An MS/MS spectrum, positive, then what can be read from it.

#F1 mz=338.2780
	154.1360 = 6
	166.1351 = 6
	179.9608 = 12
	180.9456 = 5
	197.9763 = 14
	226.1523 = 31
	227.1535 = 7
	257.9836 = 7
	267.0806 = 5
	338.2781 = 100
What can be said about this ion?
No confident formula. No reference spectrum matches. Elutes at 3.7 min.

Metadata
Species named by the depositors: Fungi
MS platform: maXis
Study design: A collection of fungal isolates from varied environments profiled by LC-MS on a maXis instrument for the GNPS platform.
Run details: method: maXis
Title: Fungi Collection
